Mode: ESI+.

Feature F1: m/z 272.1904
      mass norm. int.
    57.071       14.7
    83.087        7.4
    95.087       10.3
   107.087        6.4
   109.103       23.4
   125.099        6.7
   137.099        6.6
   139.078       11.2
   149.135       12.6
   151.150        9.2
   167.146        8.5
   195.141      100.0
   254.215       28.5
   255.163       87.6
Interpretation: Neutral losses: NH3 to 255.163. Small ions: 57.071 C4H9+. No confident formula. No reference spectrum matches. Observed at 370 s.

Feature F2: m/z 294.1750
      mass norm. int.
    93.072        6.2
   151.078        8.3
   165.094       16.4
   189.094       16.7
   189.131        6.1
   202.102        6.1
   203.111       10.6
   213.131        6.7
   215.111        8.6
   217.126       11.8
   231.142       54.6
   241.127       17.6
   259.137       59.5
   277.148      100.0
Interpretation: Neutral losses: NH3 to 277.148, H2O + NH3 to 259.137, C3H9NO2 to 203.111. Formula candidates: C13H28NO4S+ 0.29. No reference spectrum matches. Observed at 381 s.

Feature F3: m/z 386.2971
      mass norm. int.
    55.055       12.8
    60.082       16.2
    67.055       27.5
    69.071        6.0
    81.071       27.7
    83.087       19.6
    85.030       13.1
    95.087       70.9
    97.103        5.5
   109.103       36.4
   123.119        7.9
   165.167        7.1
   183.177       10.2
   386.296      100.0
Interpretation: Small ions: 85.030 C4H5O2+, 83.087 C6H11+, 81.071 C6H9+, 69.071 C5H9+, 67.055 C5H7+, 60.082 C3H10N+, 55.055 C4H7+. Commonly read as 85.030 (the acylcarnitine marker), though other structures fit. No confident formula. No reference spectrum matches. Observed at 367 s.

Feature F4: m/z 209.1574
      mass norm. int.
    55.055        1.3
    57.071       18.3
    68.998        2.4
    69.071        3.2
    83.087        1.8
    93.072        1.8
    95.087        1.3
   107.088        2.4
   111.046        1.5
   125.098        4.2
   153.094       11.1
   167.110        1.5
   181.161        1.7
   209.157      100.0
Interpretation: Neutral losses: C4H8 to 153.094. No confident formula. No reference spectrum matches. Observed at 372 s.

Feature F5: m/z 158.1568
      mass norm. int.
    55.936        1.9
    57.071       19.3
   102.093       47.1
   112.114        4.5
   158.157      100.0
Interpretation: Neutral losses: C4H8 to 102.093. Small ions: 57.071 C4H9+. No confident formula. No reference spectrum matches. Observed at 371 s.

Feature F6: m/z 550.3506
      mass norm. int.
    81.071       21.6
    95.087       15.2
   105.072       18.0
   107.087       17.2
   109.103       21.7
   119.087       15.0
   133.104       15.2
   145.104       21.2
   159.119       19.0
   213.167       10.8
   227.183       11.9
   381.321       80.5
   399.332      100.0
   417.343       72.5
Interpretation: Small ions: 81.071 C6H9+. No confident formula. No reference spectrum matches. Observed at 365 s.

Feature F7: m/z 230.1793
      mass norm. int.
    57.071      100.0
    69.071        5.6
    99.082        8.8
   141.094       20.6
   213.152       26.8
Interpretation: Neutral losses: NH3 to 213.152. No confident formula. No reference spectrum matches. Observed at 380 s.

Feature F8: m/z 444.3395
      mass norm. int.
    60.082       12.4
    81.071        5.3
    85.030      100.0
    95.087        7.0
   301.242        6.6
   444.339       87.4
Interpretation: Small ions: 85.030 C4H5O2+, 81.071 C6H9+, 60.082 C3H10N+. Commonly read as 85.030 (the acylcarnitine marker), though other structures fit. No confident formula. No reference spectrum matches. Observed at 362 s.

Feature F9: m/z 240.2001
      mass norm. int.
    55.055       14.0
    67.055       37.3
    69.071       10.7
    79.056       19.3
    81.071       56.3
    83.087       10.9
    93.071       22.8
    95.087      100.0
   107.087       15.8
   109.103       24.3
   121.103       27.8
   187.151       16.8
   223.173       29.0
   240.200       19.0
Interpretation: Neutral losses: NH3 to 223.173. No confident formula. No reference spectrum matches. Observed at 366 s.

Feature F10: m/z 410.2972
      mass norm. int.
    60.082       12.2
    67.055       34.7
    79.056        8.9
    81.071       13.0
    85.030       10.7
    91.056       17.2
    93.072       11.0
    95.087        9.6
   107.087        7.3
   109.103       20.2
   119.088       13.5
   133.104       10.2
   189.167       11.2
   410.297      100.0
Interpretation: Small ions: 85.030 C4H5O2+, 81.071 C6H9+, 79.056 C6H7+, 67.055 C5H7+, 60.082 C3H10N+. Commonly read as 85.030 (the acylcarnitine marker), though other structures fit. No confident formula. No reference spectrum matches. Observed at 369 s.

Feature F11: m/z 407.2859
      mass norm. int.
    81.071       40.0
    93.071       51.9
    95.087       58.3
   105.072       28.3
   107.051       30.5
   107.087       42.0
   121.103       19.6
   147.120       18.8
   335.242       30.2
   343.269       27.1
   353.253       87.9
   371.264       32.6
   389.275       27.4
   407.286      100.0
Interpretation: Neutral losses: H2O to 389.275, 2 H2O to 371.264, 3 H2O to 353.253, CH2O2 + H2O to 343.269. Small ions: 81.071 C6H9+. No confident formula. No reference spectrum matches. Observed at 369 s.

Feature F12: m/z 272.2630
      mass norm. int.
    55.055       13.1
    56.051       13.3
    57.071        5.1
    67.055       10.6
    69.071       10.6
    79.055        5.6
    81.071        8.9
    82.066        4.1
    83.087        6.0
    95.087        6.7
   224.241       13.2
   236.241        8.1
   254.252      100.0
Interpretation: Neutral losses: H2O to 254.252. Small ions: 69.071 C5H9+, 67.055 C5H7+, 57.071 C4H9+, 56.051 C3H6N+, 55.055 C4H7+. No confident formula. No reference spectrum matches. Observed at 376 s.

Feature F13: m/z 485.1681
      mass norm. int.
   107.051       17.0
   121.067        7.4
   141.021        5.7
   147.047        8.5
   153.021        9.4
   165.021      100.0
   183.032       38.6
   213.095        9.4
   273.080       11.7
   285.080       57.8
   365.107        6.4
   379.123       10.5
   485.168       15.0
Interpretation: Tentative composition C26H26N2NaO6+. This ion alone may not settle the call. Observed at 361 s.

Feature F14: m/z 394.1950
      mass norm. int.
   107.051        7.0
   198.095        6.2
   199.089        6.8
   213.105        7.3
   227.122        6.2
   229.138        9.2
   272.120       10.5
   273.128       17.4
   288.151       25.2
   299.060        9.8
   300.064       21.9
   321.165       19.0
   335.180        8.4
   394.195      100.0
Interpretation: No confident formula. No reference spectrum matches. Observed at 370 s.

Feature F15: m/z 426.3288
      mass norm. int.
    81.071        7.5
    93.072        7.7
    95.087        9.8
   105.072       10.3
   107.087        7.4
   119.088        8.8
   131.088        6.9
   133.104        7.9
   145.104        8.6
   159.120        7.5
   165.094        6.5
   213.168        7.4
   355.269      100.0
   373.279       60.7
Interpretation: Small ions: 81.071 C6H9+. No confident formula. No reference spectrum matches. Observed at 360 s.

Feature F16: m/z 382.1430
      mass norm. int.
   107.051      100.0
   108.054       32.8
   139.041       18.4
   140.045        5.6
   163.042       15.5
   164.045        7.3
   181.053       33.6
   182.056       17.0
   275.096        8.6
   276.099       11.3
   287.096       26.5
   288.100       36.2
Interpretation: Formula candidates: C17H24N3O5S+ 0.22. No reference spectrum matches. Observed at 373 s.

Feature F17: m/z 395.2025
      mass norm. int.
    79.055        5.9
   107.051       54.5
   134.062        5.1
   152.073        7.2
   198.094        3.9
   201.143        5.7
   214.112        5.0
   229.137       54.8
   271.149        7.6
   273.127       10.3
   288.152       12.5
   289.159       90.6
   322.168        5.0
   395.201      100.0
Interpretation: Tentative composition C20H31N2O4S+. Observed at 370 s.
Peaks:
  395.201 C20H31N2O4S+ precursor
  289.159 C13H25N2O3S+
  273.127 C12H21N2O3S+
  271.149 C13H23N2O2S+
  229.137 C11H21N2OS+
  201.143 C10H21N2S+
  198.094 C10H16NOS+
  152.073 C5H14NO2S+
  134.062 C5H12NOS+
  79.055 C6H7+

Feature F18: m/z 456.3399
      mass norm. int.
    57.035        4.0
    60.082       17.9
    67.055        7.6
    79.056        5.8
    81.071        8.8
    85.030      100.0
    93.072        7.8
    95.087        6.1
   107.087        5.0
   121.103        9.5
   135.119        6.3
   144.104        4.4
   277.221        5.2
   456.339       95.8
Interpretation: Small ions: 81.071 C6H9+, 79.056 C6H7+, 67.055 C5H7+, 60.082 C3H10N+. No confident formula. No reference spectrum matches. Observed at 363 s.

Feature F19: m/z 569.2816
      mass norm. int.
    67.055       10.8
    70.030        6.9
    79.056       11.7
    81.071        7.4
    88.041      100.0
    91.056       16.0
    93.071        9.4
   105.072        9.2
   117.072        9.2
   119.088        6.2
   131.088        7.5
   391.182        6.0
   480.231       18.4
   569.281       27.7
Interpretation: Small ions: 81.071 C6H9+, 79.056 C6H7+, 70.030 C3H4NO+, 67.055 C5H7+. No confident formula. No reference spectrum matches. Observed at 368 s.

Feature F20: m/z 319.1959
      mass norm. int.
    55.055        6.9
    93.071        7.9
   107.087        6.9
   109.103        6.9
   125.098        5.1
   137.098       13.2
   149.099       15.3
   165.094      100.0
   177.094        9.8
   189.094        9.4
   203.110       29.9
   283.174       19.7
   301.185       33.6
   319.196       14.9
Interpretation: Neutral losses: H2O to 301.185, 2 H2O to 283.174. Small ions: 55.055 C4H7+. Formula candidates: C16H31O4S+ 0.12. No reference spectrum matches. Observed at 373 s.

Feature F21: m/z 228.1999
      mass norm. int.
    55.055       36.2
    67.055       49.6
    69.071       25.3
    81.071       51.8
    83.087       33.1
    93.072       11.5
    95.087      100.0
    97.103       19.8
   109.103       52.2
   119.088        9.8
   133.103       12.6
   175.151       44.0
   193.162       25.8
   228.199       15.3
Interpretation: Neutral losses: H2O + NH3 to 193.162. No confident formula. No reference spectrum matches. Observed at 362 s.

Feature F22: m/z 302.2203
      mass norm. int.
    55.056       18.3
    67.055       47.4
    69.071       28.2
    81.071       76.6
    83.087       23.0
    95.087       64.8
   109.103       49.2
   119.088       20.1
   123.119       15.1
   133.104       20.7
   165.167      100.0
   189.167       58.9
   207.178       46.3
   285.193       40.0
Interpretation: Neutral losses: NH3 to 285.193. Small ions: 83.087 C6H11+, 81.071 C6H9+, 69.071 C5H9+, 67.055 C5H7+, 55.056 C4H7+. No confident formula. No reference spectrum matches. Observed at 367 s.

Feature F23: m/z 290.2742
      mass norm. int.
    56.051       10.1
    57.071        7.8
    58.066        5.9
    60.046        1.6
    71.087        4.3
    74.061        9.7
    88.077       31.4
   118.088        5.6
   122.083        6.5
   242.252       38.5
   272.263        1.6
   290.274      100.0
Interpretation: Small ions: 74.061 C3H8NO+, 71.087 C5H11+, 58.066 C3H8N+, 57.071 C4H9+, 56.051 C3H6N+. No confident formula. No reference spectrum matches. Observed at 365 s.

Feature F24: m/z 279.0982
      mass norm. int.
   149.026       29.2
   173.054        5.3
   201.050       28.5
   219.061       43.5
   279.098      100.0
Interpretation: Neutral losses: C6H6 to 201.050. Small ions: 173.054 C6H9N2O4+. No confident formula. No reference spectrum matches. Observed at 365 s.

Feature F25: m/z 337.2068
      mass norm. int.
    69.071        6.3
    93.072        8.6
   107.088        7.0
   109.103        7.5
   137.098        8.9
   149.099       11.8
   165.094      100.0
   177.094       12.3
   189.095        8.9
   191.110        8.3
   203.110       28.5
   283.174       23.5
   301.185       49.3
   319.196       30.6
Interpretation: Neutral losses: H2O to 319.196, 2 H2O to 301.185, 3 H2O to 283.174. Small ions: 69.071 C5H9+. No confident formula. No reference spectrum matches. Observed at 374 s.

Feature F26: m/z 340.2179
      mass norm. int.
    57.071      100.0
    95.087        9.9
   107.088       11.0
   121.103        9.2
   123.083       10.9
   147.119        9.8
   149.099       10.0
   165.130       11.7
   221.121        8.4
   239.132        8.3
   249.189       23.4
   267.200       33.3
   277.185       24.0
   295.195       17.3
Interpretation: Neutral losses: CH3NO to 295.195. Small ions: 57.071 C4H9+. No confident formula. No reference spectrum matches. Observed at 368 s.

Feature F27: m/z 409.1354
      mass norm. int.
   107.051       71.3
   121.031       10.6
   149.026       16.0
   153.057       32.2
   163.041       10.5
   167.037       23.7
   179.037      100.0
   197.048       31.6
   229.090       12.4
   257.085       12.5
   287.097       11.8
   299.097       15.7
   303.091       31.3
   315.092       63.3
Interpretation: Formula candidates: C20H20F3N2O4+ 0.25. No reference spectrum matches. Observed at 368 s.

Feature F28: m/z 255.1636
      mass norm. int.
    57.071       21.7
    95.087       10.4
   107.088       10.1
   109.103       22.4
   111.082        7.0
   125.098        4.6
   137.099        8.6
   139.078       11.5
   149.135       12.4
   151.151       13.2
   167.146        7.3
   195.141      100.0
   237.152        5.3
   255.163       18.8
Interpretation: Neutral losses: C2H4O2 to 195.141. Small ions: 57.071 C4H9+. No confident formula. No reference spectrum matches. Observed at 370 s.

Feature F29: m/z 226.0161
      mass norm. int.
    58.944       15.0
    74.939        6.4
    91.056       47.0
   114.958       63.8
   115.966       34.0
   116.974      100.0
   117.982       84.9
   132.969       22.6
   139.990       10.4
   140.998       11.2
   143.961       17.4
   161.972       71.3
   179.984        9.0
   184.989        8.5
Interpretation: Likely inorganic or metal-containing ion. Observed at 380 s.

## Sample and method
Species: Mus musculus
MS platform: Q Exactive
Study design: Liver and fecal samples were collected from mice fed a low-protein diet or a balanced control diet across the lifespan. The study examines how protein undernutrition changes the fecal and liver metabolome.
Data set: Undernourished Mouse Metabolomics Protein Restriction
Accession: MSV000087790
